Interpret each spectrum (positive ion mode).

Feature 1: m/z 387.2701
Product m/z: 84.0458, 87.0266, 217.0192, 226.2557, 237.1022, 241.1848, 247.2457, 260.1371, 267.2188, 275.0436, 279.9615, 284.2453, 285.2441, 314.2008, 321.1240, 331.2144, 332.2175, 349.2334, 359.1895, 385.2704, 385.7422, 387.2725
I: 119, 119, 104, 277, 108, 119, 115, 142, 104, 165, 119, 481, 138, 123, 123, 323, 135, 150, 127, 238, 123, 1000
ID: Fragments with one fitting formula: 84.0458 C4H6NO+. Possible markers: 84.0458 (glutamate or glutamine fragment). RT 5.6 min.

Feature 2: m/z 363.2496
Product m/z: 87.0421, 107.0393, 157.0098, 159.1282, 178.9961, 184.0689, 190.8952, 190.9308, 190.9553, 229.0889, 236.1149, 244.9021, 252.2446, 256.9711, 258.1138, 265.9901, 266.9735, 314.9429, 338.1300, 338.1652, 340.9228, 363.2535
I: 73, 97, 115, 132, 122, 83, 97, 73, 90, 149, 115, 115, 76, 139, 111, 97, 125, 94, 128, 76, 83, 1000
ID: Best ion formula, uncertain: C20H36NaO4+. This ion alone may not settle the call. Much of the strong signal is not assigned to this ion. RT 5.6 min.

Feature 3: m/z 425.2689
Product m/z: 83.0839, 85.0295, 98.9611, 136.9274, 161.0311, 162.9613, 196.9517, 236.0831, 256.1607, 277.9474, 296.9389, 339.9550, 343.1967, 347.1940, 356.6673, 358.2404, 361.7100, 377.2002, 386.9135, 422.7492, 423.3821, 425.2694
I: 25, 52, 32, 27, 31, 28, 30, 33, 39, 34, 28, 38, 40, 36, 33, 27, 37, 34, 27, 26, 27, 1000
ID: Best ion formula, uncertain: C25H38NaO4+. This ion alone may not settle the call. RT 5.7 min.

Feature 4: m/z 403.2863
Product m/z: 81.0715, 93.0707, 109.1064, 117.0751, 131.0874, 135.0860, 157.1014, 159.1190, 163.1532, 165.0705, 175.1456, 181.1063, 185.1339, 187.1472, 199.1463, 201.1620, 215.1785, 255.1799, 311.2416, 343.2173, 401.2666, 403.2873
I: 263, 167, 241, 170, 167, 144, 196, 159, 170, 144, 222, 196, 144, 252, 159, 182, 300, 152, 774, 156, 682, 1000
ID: Best ion formula, uncertain: C25H39O4+. RT 5.7 min.

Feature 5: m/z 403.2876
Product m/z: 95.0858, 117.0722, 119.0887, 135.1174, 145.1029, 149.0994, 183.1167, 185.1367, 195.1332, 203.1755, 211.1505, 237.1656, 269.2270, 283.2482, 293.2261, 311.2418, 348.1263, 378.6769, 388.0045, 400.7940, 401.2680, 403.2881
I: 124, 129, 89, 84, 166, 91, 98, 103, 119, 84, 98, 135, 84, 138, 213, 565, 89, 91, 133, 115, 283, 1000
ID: Best ion formula, uncertain: C25H39O4+. This scan alone may not settle the call. RT 5.7 min.

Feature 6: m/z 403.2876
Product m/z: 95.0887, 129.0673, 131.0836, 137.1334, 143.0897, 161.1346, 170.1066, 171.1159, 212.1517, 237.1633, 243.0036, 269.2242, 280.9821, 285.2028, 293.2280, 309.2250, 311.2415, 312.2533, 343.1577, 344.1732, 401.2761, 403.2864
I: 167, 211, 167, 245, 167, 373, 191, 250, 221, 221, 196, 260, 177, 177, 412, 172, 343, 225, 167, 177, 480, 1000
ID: Best ion formula, uncertain: C25H39O4+. This scan alone may not settle the call. Much of the strong signal is not assigned to this ion. RT 5.7 min.

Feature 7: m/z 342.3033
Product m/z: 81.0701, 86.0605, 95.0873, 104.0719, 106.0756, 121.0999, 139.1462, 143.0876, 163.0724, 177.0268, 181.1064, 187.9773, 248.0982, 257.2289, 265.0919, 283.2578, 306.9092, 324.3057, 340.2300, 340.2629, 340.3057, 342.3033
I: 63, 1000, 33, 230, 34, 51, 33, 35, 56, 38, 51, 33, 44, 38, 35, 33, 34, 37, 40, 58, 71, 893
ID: Ion C20H40NO3+, likely [M+H]+ of C20H39NO3; structure open. Estimated probability 0.82. RT 5.7 min.
Candidates for C20H39NO3 [M+H]+, with the chance of each: GABA-C16:0, CCCCCCCCCCCCCCCC(=O)NCCCC(=O)O, p=0.23 | none of these, p=0.77
Fragment ions: 342.3033 = C20H40NO3+ (precursor) | 104.0719 = C4H10NO2+ | 86.0605 = C4H8NO+ | 81.0701 = C6H9+

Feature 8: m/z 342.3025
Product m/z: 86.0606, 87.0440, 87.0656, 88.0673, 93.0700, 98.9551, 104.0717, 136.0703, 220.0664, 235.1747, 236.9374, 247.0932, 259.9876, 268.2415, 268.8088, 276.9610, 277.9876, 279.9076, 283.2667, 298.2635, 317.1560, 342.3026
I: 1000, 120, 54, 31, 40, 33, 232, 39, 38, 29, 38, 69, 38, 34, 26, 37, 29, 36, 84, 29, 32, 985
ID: [M+H]+ of C20H39NO3; a weak lead is GABA-C16:0, CCCCCCCCCCCCCCCC(=O)NCCCC(=O)O or something close to it. Likely class: Carboxylic acids and derivatives. Estimated probability 0.51. RT 5.7 min.
Candidates for C20H39NO3 [M+H]+, with the chance of each: GABA-C16:0, CCCCCCCCCCCCCCCC(=O)NCCCC(=O)O, p=0.51 | none of these, p=0.49
Fragment ions: 342.3026 = C20H40NO3+ (precursor) | 283.2667 = C18H35O2+ | 104.0717 = C4H10NO2+ | 87.0440 = C4H7O2+ | 86.0606 = C4H8NO+

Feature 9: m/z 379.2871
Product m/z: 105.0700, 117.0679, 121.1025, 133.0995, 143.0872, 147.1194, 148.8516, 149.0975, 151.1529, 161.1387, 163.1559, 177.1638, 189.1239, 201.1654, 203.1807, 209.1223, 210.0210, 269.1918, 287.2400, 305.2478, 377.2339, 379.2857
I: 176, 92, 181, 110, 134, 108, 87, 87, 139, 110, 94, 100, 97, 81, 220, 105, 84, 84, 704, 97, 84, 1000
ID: Best ion formula, uncertain: C23H39O4+. Estimated probability 0.66. RT 5.8 min.
Fragment ions: 379.2857 = C23H39O4+ (precursor) | 305.2478 = C20H33O2+ | 287.2400 = C20H31O+ | 203.1807 = C15H23+ | 201.1654 = C15H21+ | 177.1638 = C13H21+ | 149.0975 = C10H13O+ | 147.1194 = C11H15+ | 143.0872 = C11H11+ | 121.1025 = C9H13+ | 105.0700 = C8H9+

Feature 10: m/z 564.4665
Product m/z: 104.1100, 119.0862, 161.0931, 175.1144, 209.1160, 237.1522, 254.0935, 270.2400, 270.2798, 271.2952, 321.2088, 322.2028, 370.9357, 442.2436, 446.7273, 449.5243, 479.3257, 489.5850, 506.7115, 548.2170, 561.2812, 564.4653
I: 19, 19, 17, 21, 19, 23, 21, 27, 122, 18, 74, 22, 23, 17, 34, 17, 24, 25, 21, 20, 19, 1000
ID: Ranked ion formulas (unconfirmed): C34H62NO5+, score 0.11. RT 5.8 min.

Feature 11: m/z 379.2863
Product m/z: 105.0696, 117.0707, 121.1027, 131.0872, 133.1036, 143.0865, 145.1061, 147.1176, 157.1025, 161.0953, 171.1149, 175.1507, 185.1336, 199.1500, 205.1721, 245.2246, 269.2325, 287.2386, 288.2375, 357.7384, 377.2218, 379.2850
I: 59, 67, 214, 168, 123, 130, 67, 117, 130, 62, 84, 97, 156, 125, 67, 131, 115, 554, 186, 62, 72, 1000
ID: Tentatively the lipid MG 20:4 (C23H38O4, [M+H]+). Estimated probability 0.56. RT 5.8 min.
Fragment ions: 379.2850 = C23H39O4+ (precursor) | 287.2386 = C20H31O+ | 199.1500 = C15H19+ | 185.1336 = C14H17+ | 175.1507 = C13H19+ | 157.1025 = C12H13+ | 147.1176 = C11H15+ | 143.0865 = C11H11+ | 133.1036 = C10H13+ | 131.0872 = C10H11+ | 121.1027 = C9H13+ | 117.0707 = C9H9+ | 105.0696 = C8H9+

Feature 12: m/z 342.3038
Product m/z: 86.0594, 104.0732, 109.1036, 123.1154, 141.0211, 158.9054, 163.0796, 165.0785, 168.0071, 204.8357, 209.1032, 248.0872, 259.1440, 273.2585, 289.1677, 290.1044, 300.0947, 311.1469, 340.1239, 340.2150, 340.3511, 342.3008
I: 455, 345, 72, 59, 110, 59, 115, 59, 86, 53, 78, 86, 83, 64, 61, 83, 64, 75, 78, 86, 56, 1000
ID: Best ion formula, uncertain: C20H40NO3+. RT 5.8 min.

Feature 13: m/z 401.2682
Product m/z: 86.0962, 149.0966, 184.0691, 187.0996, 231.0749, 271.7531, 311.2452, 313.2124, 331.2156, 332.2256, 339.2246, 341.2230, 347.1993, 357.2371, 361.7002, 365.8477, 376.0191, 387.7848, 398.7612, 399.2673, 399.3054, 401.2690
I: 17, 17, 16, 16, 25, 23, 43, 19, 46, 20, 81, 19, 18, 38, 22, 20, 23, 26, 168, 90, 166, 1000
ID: Best ion formula, uncertain: C23H38NaO4+. This ion alone may not settle the call. RT 5.8 min.

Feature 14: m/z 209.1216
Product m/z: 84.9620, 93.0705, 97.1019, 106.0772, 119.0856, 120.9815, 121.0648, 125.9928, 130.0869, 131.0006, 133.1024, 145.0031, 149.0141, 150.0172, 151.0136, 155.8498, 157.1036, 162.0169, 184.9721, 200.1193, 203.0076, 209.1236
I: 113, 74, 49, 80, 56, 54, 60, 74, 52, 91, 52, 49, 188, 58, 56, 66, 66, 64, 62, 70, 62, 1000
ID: Fragments with one fitting formula: 157.1036 C12H13+. RT 5.8 min.

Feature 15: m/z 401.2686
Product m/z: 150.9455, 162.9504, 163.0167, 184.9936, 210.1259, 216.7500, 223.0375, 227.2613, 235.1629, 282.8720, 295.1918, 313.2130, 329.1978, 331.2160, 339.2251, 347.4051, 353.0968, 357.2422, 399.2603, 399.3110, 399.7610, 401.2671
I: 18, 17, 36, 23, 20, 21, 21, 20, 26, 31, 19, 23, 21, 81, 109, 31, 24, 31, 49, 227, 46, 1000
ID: Best ion formula, uncertain: C23H38NaO4+. This ion alone may not settle the call. RT 5.8 min.

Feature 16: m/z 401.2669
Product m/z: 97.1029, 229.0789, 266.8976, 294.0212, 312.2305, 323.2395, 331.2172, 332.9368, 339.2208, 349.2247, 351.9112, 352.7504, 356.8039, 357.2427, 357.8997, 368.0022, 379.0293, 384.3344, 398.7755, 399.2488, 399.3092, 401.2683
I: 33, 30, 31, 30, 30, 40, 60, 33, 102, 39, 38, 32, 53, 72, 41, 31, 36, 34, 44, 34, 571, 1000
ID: Best ion formula, uncertain: C23H38NaO4+. This ion alone may not settle the call. RT 5.8 min.

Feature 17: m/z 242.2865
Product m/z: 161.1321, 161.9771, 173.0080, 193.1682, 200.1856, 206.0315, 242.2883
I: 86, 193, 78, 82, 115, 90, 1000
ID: Best ion formula, uncertain: C16H36N+. This scan alone may not settle the call. RT 5.9 min.

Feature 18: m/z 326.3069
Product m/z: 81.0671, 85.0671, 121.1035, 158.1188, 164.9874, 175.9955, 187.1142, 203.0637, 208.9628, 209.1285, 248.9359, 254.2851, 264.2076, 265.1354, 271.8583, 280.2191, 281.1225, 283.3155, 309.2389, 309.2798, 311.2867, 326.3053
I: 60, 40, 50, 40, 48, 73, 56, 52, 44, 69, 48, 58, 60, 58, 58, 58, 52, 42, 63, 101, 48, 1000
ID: The ion is C20H40NO2+. RT 5.9 min.

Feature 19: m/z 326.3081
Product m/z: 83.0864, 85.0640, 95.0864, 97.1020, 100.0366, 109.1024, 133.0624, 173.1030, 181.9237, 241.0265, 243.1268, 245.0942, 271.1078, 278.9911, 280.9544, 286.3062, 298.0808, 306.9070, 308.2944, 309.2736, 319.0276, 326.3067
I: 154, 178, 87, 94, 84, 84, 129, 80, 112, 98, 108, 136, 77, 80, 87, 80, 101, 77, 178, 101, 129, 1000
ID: Best ion formula, uncertain: C20H40NO2+. RT 5.9 min.

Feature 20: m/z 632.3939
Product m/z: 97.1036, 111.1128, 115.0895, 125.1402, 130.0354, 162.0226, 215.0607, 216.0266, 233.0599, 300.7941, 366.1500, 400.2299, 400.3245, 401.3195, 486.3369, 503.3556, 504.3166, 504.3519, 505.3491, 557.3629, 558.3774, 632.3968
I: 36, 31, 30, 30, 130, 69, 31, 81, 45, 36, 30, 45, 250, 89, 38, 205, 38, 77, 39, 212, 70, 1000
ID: Ion C31H58N3O8S+, likely [M+H]+ of C31H57N3O8S; structure open. Likely class: Carboxylic acids and derivatives. This scan alone may not settle the call. Estimated probability 0.87. RT 5.9 min.
Candidates for C31H57N3O8S [M+H]+, with the chance of each: CCCCCCCCCCCCCCCCCCOC(=O)CCSCC(NC(=O)CCC(N)C(=O)O)C(=O)NCC(=O)O (in silico), p=0.18 | none of these, p=0.82
Fragment ions: 632.3968 = C31H58N3O8S+ (precursor) | 558.3774 = C28H52N3O8+ | 557.3629 = C29H53N2O6S+ | 503.3556 = C26H51N2O5S+ | 400.2299 = C19H34N3O4S+ | 216.0266 = C6H6N3O6+ | 162.0226 = C5H8NO3S+

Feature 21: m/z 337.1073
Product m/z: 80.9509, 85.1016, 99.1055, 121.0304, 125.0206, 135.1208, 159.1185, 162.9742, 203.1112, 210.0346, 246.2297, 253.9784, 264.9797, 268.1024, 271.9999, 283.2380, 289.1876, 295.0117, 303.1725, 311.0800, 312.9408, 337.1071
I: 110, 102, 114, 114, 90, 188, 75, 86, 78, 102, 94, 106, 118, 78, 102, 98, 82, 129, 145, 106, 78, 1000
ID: Fragments with one fitting formula: 159.1185 C12H15+, 85.1016 C6H13+. RT 5.9 min.

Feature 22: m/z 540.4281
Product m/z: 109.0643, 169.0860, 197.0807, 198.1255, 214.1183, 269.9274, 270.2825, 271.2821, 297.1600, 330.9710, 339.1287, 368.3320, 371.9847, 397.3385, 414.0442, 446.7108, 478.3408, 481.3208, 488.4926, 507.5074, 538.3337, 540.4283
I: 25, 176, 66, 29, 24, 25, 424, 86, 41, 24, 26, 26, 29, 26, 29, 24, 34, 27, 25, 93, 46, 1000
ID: Best ion formula, uncertain: C31H58NO6+. Estimated probability 0.55. RT 6.0 min.
Fragment ions: 540.4283 = C31H58NO6+ (precursor) | 270.2825 = C17H36NO+ | 169.0860 = C9H13O3+ | 109.0643 = C7H9O+

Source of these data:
Organism or sample type: Mus musculus
MS platform: Bruker impact HD (Q-TOF)
Preparation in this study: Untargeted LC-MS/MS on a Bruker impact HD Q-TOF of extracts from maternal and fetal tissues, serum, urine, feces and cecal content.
Material: maternal brain
Time: embryonic day 17.5
Data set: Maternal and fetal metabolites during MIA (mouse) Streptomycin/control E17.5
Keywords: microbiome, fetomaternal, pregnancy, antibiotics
